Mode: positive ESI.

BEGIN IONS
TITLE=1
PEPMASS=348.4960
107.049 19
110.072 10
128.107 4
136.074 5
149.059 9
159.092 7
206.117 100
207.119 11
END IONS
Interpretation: Fragments with one fitting formula: 107.049 C7H7O+. No formula scored well. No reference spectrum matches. Observed at 2.5 min.

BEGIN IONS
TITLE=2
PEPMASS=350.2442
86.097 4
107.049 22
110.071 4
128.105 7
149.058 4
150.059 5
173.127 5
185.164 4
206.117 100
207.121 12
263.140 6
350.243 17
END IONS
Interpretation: Ion C19H32N3O3+, likely [M+H]+ of C19H31N3O3; structure open. Observed at 2.5 min.
Annotated peaks: 350.243: C19H32N3O3+ precursor; 206.117: C12H16NO2+; 185.164: C10H21N2O+; 173.127: C8H17N2O2+; 110.071: C5H8N3+; 107.049: C7H7O+; 86.097: C5H12N+
Ranked candidates for C19H31N3O3 [M+H]+: CCC(=O)NCCCCNCCCNC(=O)CCc1ccc(O)cc1 (in silico): 0.17; other: 0.83

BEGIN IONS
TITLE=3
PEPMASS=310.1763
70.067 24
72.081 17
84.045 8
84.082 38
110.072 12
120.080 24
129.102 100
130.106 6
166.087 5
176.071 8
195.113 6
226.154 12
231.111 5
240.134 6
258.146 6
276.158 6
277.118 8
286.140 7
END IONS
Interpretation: Best ion formula, uncertain: C15H24N3O4+. The call may need more than this one scan. Observed at 2.6 min.
Annotated peaks: 240.134: C11H18N3O3+; 231.111: C13H15N2O2+; 226.154: C11H20N3O2+; 195.113: C10H15N2O2+; 176.071: C10H10NO2+; 129.102: C6H13N2O+; 120.080: C8H10N+; 110.072: C5H8N3+; 84.045: C4H6NO+; 72.081: C4H10N+
Ranked candidates for C15H23N3O4 [M+H]+: Pro-Pro-Pro, O=C(O)C1CCCN1C(=O)C1CCCN1C(=O)C1CCCN1: 0.47; other: 0.53

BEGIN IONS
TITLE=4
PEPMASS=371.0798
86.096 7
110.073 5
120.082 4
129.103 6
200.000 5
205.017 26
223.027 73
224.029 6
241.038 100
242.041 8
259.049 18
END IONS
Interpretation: Reads as metal adduct ion. Observed at 2.6 min.

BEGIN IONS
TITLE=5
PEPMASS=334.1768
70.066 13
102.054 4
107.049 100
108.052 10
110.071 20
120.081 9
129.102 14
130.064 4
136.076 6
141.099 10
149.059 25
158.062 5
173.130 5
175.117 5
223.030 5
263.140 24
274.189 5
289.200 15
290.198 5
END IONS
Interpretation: Ion C17H24N3O4+, likely [M+H]+ of C17H23N3O4; structure open. A better scan would help confirm this. Observed at 2.6 min.
Annotated peaks: 263.140: C17H17N3+•; 149.059: C9H9O2+; 136.076: C8H10NO+; 130.064: C9H8N+; 129.102: C6H13N2O+; 120.081: C8H10N+; 110.071: C5H8N3+; 107.049: C7H7O+; 102.054: C4H8NO2+
Ranked candidates for C17H23N3O4 [M+H]+: Ala-Pro-Phe, CC(N)C(=O)N1CCCC1C(=O)NC(Cc1ccccc1)C(=O)O: 0.45; CNCC(=O)N1CCCC1C(=O)NC(Cc1ccccc1)C(=O)O (in silico): 0.03; other: 0.52

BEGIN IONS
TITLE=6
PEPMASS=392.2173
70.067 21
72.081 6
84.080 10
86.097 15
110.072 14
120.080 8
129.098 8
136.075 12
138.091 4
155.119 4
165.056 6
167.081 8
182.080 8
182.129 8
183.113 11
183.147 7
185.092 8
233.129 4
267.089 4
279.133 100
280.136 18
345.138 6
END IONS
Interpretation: Tentatively Ile-Pro-Tyr, CCC(C)C(N)C(=O)N1CCCC1C(=O)NC(Cc1ccc(O)cc1)C(=O)O or a related isomer (C20H29N3O5, [M+H]+). Observed at 2.7 min.
Annotated peaks: 279.133: C14H19N2O4+; 185.092: C8H13N2O3+; 183.113: C9H15N2O2+; 182.129: C9H16N3O+; 167.081: C8H11N2O2+; 155.119: C8H15N2O+; 138.091: C8H12NO+; 136.075: C8H10NO+; 120.080: C8H10N+; 110.072: C5H8N3+; 86.097: C5H12N+; 84.080: C5H10N+; 72.081: C4H10N+

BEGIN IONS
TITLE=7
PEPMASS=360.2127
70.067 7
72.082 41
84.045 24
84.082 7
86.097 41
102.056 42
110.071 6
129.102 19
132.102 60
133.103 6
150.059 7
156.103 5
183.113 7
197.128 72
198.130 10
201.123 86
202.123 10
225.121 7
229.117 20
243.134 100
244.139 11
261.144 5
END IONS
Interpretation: Tentatively Glu-Leu-Val, CC(C)CC(NC(=O)C(N)CCC(=O)O)C(=O)NC(C(=O)O)C(C)C or a related isomer (C16H29N3O6, [M+H]+). Observed at 2.7 min.
Annotated peaks: 261.144: C11H21N2O5+; 243.134: C11H19N2O4+; 229.117: C10H17N2O4+; 202.123: C13H16NO+; 201.123: C9H17N2O3+; 197.128: C10H17N2O2+; 183.113: C9H15N2O2+; 132.102: C6H14NO2+; 129.102: C6H13N2O+; 110.071: C5H8N3+; 102.056: C4H8NO2+; 86.097: C5H12N+; 84.045: C4H6NO+
Ranked candidates for C16H29N3O6 [M+H]+: Val-Glu-Leu, CC(C)CC(NC(=O)C(CCC(=O)O)NC(=O)C(N)C(C)C)C(=O)O: 0.11; Glu-Leu-Val, CC(C)CC(NC(=O)C(N)CCC(=O)O)C(=O)NC(C(=O)O)C(C)C: 0.06; Val-Glu-Ile, CCC(C)C(NC(=O)C(CCC(=O)O)NC(=O)C(N)C(C)C)C(=O)O: 0.06; Glu-Val-Leu, CC(C)CC(NC(=O)C(NC(=O)C(N)CCC(=O)O)C(C)C)C(=O)O: 0.04; Glu-Ile-Val, CCC(C)C(NC(=O)C(N)CCC(=O)O)C(=O)NC(C(=O)O)C(C)C: 0.03; other: 0.70

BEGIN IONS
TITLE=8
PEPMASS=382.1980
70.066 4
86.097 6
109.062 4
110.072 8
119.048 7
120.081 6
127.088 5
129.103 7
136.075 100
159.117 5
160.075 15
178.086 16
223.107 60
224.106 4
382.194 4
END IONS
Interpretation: Tentatively Ser-Tyr-Ile, CCC(C)C(NC(=O)C(Cc1ccc(O)cc1)NC(=O)C(N)CO)C(=O)O or a related isomer (C18H27N3O6, [M+H]+). Observed at 2.8 min.
Annotated peaks: 382.194: C18H28N3O6+ precursor; 224.106: C15H14NO+; 223.107: C11H15N2O3+; 178.086: C10H12NO2+; 160.075: C10H10NO+; 159.117: C12H15+; 136.075: C8H10NO+; 129.103: C6H13N2O+; 120.081: C8H10N+; 119.048: C8H7O+; 86.097: C5H12N+
Ranked candidates for C18H27N3O6 [M+H]+: Ser-Tyr-Ile, CCC(C)C(NC(=O)C(Cc1ccc(O)cc1)NC(=O)C(N)CO)C(=O)O: 0.17; Ser-Tyr-Leu, CC(C)CC(NC(=O)C(Cc1ccc(O)cc1)NC(=O)C(N)CO)C(=O)O: 0.13; other: 0.70

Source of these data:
Organism: Mus musculus
Acquired on: impact
Study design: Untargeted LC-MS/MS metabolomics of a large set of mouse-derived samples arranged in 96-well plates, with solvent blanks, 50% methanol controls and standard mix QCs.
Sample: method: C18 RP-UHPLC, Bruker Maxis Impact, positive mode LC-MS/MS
